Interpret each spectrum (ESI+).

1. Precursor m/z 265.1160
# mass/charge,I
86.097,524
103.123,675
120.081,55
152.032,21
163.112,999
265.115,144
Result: Tentative composition C11H18N2NaO4+. A better scan would help confirm this. RT 2.0 min.
Peaks: 265.115 = precursor; 120.081 = C8H10N+; 103.123 = C5H15N2+; 86.097 = C5H12N+

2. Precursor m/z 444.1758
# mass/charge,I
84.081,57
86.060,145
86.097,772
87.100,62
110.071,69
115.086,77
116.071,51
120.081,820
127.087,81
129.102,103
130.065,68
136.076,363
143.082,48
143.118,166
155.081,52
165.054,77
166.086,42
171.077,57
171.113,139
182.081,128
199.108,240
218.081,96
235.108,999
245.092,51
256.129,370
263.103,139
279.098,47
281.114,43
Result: [M+H]+ of C22H25N3O7; probably Asp-Phe-Tyr, NC(CC(=O)O)C(=O)NC(Cc1ccccc1)C(=O)NC(Cc1ccc(O)cc1)C(=O)O or a near isomer. RT 2.0 min.
Ranked candidates for C22H25N3O7 [M+H]+: Asp-Phe-Tyr, NC(CC(=O)O)C(=O)NC(Cc1ccccc1)C(=O)NC(Cc1ccc(O)cc1)C(=O)O, p=0.74; Phe-Asp-Tyr, NC(Cc1ccccc1)C(=O)NC(CC(=O)O)C(=O)NC(Cc1ccc(O)cc1)C(=O)O, p=0.03; something else, p=0.23
Peaks: 281.114 = C13H17N2O5+; 279.098 = C13H15N2O5+; 263.103 = C13H15N2O4+; 256.129 = C11H18N3O4+; 245.092 = C13H13N2O3+; 235.108 = C12H15N2O3+; 218.081 = C12H12NO3+; 199.108 = C9H15N2O3+; 182.081 = C9H12NO3+; 171.113 = C8H15N2O2+; 171.077 = C7H11N2O3+; 166.086 = C9H12NO2+; 165.054 = C9H9O3+; 155.081 = C7H11N2O2+; 143.118 = C7H15N2O+; 143.082 = C6H11N2O2+; 136.076 = C8H10NO+; 130.065 = C9H8N+; 129.102 = C6H13N2O+; 127.087 = C6H11N2O+; 120.081 = C8H10N+; 116.071 = C5H10NO2+; 115.086 = C5H11N2O+; 110.071 = C5H8N3+; 86.097 = C5H12N+; 86.060 = C4H8NO+; 84.081 = C5H10N+

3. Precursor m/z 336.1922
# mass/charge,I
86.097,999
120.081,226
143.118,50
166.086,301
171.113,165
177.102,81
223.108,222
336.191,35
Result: Tentatively Ile-Gly-Phe, CCC(C)C(N)C(=O)NCC(=O)NC(Cc1ccccc1)C(=O)O or a related isomer (C17H25N3O4, [M+H]+). RT 2.2 min.
Ranked candidates for C17H25N3O4 [M+H]+: Ile-Gly-Phe, CCC(C)C(N)C(=O)NCC(=O)NC(Cc1ccccc1)C(=O)O, p=0.60; Leu-Gly-Phe, CC(C)CC(N)C(=O)NCC(=O)NC(Cc1ccccc1)C(=O)O, p=0.15; something else, p=0.25
Peaks: 336.191 = precursor; 223.108 = C11H15N2O3+; 177.102 = C10H13N2O+; 171.113 = C8H15N2O2+; 166.086 = C9H12NO2+; 143.118 = C7H15N2O+; 120.081 = C8H10N+; 86.097 = C5H12N+

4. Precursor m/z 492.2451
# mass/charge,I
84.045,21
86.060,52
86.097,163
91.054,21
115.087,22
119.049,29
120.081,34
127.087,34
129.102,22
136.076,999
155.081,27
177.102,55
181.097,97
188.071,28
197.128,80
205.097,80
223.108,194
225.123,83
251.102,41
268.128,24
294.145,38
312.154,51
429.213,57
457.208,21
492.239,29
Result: C23H34N5O7+; most likely C23H33N5O7 as [M+H]+. No structure assigned. Class: Polypeptides. RT 2.1 min.
Ranked candidates for C23H33N5O7 [M+H]+: CC(C)CC(NC(=O)C1CCC(=O)N1)C(=O)NC(CO)C(=O)NC(Cc1ccc(O)cc1)C(N)=O (in silico), p=0.14; something else, p=0.86
Peaks: 429.213 = C22H29N4O5+ loss of CH5NO2; 312.154 = C14H22N3O5+; 251.102 = C12H15N2O4+; 225.123 = C11H17N2O3+; 223.108 = C11H15N2O3+; 205.097 = C11H13N2O2+; 197.128 = C10H17N2O2+; 181.097 = C9H13N2O2+; 177.102 = C10H13N2O+; 136.076 = C8H10NO+; 86.097 = C5H12N+; 86.060 = C4H8NO+

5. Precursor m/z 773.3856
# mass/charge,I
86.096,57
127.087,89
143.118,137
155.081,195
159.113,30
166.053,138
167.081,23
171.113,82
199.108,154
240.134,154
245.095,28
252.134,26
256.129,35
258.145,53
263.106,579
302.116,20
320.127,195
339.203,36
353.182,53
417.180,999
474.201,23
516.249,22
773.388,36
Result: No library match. No confident formula. Small ions: 171.113 C8H15N2O2+, 155.081 C7H11N2O2+, 143.118 C7H15N2O+, 127.087 C6H11N2O+, 86.096 C5H12N+. RT 2.0 min.

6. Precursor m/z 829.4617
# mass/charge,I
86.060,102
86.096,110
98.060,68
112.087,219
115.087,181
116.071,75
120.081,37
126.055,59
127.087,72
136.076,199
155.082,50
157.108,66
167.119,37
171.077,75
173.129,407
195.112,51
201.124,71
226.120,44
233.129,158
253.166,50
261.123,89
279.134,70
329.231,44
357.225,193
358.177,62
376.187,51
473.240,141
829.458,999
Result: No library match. No confident formula. Small ions: 173.129 C8H17N2O2+, 171.077 C7H11N2O3+, 167.119 C9H15N2O+, 157.108 C6H13N4O+, 136.076 C8H10NO+, 127.087 C6H11N2O+, 126.055 C6H8NO2+, 120.081 C8H10N+, 116.071 C5H10NO2+, 115.087 C5H11N2O+, 112.087 C5H10N3+, 98.060 C5H8NO+, 86.096 C5H12N+, 86.060 C4H8NO+. RT 2.0 min.

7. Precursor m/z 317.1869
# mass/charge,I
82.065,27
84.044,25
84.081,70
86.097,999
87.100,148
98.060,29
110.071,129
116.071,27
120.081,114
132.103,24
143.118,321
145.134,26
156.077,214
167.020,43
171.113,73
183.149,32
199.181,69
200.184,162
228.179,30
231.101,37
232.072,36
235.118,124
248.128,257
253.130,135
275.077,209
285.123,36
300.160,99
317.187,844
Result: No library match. Candidate ion formulas, none certain: C18H25N2O3+ (score 0.24, explains 54%). Small ions: 143.118 C7H15N2O+, 120.081 C8H10N+, 110.071 C5H8N3+, 86.097 C5H12N+, 84.081 C5H10N+. RT 2.2 min.

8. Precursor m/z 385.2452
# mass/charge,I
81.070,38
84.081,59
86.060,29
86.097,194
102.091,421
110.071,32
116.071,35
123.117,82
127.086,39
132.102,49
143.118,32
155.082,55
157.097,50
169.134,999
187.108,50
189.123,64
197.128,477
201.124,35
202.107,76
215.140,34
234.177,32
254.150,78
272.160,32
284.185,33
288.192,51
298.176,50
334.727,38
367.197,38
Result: C18H33N4O5+; most likely C18H32N4O5 as [M+H]+. No structure assigned. Class: Polypeptides. A better scan would help confirm this. RT 1.9 min.
Peaks: 298.176 = C14H24N3O4+ loss of C4H9NO; 288.192 = C13H26N3O4+ loss of C5H7NO; 254.150 = C12H20N3O3+; 202.107 = C9H16NO4+; 197.128 = C10H17N2O2+; 189.123 = C8H17N2O3+; 187.108 = C8H15N2O3+; 169.134 = C9H17N2O+; 157.097 = C7H13N2O2+; 155.082 = C7H11N2O2+; 132.102 = C6H14NO2+; 123.117 = C9H15+; 102.091 = C5H12NO+; 86.097 = C5H12N+; 84.081 = C5H10N+

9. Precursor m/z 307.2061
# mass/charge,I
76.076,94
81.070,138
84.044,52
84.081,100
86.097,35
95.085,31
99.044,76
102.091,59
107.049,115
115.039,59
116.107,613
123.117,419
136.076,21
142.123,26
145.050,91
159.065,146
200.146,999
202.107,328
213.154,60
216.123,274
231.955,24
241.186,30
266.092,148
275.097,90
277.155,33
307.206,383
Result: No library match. No confident formula. Small ions: 123.117 C9H15+, 116.107 C6H14NO+, 107.049 C7H7O+, 102.091 C5H12NO+, 99.044 C5H7O2+, 84.081 C5H10N+, 84.044 C4H6NO+, 81.070 C6H9+, 76.076 C3H10NO+. RT 2.2 min.

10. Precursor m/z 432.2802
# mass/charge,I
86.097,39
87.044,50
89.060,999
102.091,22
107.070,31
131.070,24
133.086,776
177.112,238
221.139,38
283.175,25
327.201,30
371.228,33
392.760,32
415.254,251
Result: [M+NH4]+ of C18H38O10, probably Nonaethylene glycol, OCCOCCOCCOCCOCCOCCOCCOCCOCCO. Class: Organooxygen compounds. RT 2.0 min.
Ranked candidates for C18H38O10 [M+NH4]+: Nonaethylene glycol, OCCOCCOCCOCCOCCOCCOCCOCCOCCO, p=0.88; something else, p=0.12
Peaks: 415.254 = C18H39O10+ loss of NH3; 177.112 = C8H17O4+ (piece *CCOCCOCCOCCO); 133.086 = C6H13O3+ (piece *CCOCCOCCO); 89.060 = C4H9O2+ (piece *CCOCCO); 87.044 = C4H7O2+

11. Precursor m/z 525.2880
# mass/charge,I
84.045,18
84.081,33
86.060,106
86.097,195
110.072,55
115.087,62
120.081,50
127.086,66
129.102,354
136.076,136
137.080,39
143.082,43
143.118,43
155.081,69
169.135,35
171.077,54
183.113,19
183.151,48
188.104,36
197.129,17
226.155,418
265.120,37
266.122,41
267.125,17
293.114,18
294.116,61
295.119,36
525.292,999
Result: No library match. No confident formula. Small ions: 155.081 C7H11N2O2+, 143.118 C7H15N2O+, 143.082 C6H11N2O2+, 136.076 C8H10NO+, 129.102 C6H13N2O+, 127.086 C6H11N2O+, 120.081 C8H10N+, 115.087 C5H11N2O+, 86.097 C5H12N+, 86.060 C4H8NO+, 84.081 C5H10N+. RT 2.2 min.

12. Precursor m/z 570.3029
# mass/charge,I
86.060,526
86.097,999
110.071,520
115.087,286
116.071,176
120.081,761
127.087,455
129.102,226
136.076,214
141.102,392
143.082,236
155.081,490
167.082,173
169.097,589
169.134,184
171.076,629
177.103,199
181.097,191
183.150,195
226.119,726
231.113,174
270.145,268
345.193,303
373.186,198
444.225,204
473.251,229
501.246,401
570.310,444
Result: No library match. No confident formula. Small ions: 171.076 C7H11N2O3+, 169.134 C9H17N2O+, 169.097 C8H13N2O2+, 155.081 C7H11N2O2+, 143.082 C6H11N2O2+, 141.102 C7H13N2O+, 136.076 C8H10NO+, 129.102 C6H13N2O+, 127.087 C6H11N2O+, 120.081 C8H10N+, 116.071 C5H10NO2+, 115.087 C5H11N2O+, 110.071 C5H8N3+, 86.097 C5H12N+, 86.060 C4H8NO+. RT 2.2 min.

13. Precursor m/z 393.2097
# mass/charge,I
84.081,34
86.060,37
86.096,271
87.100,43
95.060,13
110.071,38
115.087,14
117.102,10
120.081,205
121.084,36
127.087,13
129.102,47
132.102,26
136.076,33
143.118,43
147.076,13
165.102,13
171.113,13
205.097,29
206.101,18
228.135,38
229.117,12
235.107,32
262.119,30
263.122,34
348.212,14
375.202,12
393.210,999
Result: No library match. No confident formula. Small ions: 143.118 C7H15N2O+, 136.076 C8H10NO+, 132.102 C6H14NO2+, 129.102 C6H13N2O+, 120.081 C8H10N+, 115.087 C5H11N2O+, 110.071 C5H8N3+, 86.096 C5H12N+, 86.060 C4H8NO+, 84.081 C5H10N+. RT 1.9 min.

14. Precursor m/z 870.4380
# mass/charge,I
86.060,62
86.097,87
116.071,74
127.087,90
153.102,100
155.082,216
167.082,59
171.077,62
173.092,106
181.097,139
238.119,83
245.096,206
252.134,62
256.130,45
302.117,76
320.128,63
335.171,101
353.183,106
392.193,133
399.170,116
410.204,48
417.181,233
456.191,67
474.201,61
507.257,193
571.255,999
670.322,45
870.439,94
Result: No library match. No confident formula. Small ions: 173.092 C7H13N2O3+, 171.077 C7H11N2O3+, 167.082 C8H11N2O2+, 155.082 C7H11N2O2+, 153.102 C8H13N2O+, 127.087 C6H11N2O+, 116.071 C5H10NO2+, 86.097 C5H12N+, 86.060 C4H8NO+. RT 2.1 min.

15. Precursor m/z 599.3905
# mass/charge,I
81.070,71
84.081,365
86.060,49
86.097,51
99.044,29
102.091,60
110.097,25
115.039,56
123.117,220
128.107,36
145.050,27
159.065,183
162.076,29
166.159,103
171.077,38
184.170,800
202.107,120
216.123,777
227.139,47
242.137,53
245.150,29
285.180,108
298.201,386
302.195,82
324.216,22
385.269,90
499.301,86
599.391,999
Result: Tentative composition C31H55N2O9+. RT 1.9 min.
Peaks: 599.391 = precursor; 499.301 = C25H43N2O8+; 385.269 = C20H37N2O5+; 302.195 = C15H28NO5+; 298.201 = C16H28NO4+; 285.180 = C14H25N2O4+; 227.139 = C11H19N2O3+; 216.123 = C10H18NO4+; 202.107 = C9H16NO4+; 184.170 = C11H22NO+; 171.077 = C7H11N2O3+; 166.159 = C11H20N+; 159.065 = C7H11O4+; 128.107 = C7H14NO+; 123.117 = C9H15+; 115.039 = C5H7O3+; 102.091 = C5H12NO+; 86.097 = C5H12N+; 86.060 = C4H8NO+; 84.081 = C5H10N+; 81.070 = C6H9+

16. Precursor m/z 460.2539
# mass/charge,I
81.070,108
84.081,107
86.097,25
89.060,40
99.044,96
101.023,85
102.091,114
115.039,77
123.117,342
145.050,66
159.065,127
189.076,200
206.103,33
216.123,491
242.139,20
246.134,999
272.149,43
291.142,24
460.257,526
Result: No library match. Candidate ion formulas, none certain: C22H38NO9+ (score 0.79, explains 98%). Under C22H38NO9+: peaks explained: 272.149 C13H22NO5+, 246.134 C11H20NO5+, 216.123 C10H18NO4+, 189.076 C8H13O5+, 159.065 C7H11O4+, 145.050 C6H9O4+, 123.117 C9H15+, 115.039 C5H7O3+, 101.023 C4H5O3+, 99.044 C5H7O2+, 89.060 C4H9O2+, 81.070 C6H9+. RT 2.1 min.

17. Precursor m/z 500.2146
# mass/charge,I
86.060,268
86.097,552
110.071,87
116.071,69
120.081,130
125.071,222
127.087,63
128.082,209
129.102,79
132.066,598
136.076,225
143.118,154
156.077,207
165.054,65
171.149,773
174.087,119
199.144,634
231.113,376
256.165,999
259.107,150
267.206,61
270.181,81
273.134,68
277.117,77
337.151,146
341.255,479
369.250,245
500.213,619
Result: Tentative composition C24H30N5O7+. RT 2.0 min.
Ranked candidates for C24H29N5O7 [M+H]+: NC(N)=NCCCC(=O)C(=O)NC(Cc1ccc(O)cc1)C(=O)NC(Cc1ccc(O)cc1)C(=O)O (in silico), p=0.10; something else, p=0.90
Peaks: 500.213 = precursor; 337.151 = C15H21N4O5+; 270.181 = C13H24N3O3+; 259.107 = C14H15N2O3+; 256.165 = C12H22N3O3+; 231.113 = C13H15N2O2+; 199.144 = C10H19N2O2+; 174.087 = C6H12N3O3+; 171.149 = C9H19N2O+; 165.054 = C9H9O3+; 156.077 = C6H10N3O2+; 143.118 = C7H15N2O+; 136.076 = C8H10NO+; 132.066 = C5H10NO3+; 129.102 = C6H13N2O+; 128.082 = C5H10N3O+; 127.087 = C6H11N2O+; 125.071 = C6H9N2O+; 120.081 = C8H10N+; 116.071 = C5H10NO2+; 110.071 = C5H8N3+; 86.097 = C5H12N+; 86.060 = C4H8NO+

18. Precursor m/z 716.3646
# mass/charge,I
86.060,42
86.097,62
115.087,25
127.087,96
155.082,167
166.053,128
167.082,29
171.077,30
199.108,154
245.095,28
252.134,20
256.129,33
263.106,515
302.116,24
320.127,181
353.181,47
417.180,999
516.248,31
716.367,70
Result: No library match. No confident formula. Small ions: 155.082 C7H11N2O2+, 127.087 C6H11N2O+, 86.097 C5H12N+. RT 2.0 min.

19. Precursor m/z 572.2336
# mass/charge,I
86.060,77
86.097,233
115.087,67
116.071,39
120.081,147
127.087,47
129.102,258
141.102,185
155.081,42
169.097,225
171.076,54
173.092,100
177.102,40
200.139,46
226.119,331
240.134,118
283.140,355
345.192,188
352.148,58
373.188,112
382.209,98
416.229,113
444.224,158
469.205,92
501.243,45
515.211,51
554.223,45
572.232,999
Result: C25H35N5NaO9+; most likely C25H35N5O9 as [M+Na]+. No structure assigned. RT 2.1 min.
Peaks: 572.232 = precursor; 554.223 = C25H33N5NaO8+ loss of H2O; 515.211 = C23H32N4NaO8+ loss of C2H3NO; 469.205 = C22H30N4NaO6+; 352.148 = C14H23N3NaO6+; 240.134 = C11H18N3O3+; 226.119 = C10H16N3O3+; 200.139 = C9H18N3O2+; 177.102 = C10H13N2O+; 173.092 = C7H13N2O3+; 171.076 = C7H11N2O3+; 169.097 = C8H13N2O2+; 155.081 = C7H11N2O2+; 141.102 = C7H13N2O+; 129.102 = C6H13N2O+; 127.087 = C6H11N2O+; 120.081 = C8H10N+; 116.071 = C5H10NO2+; 115.087 = C5H11N2O+; 86.097 = C5H12N+; 86.060 = C4H8NO+

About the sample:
Sample origin: Homo sapiens
Instrument: Q Exactive
Sample: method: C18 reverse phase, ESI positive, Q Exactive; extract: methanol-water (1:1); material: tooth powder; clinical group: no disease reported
Title: phase2 1000 teeth
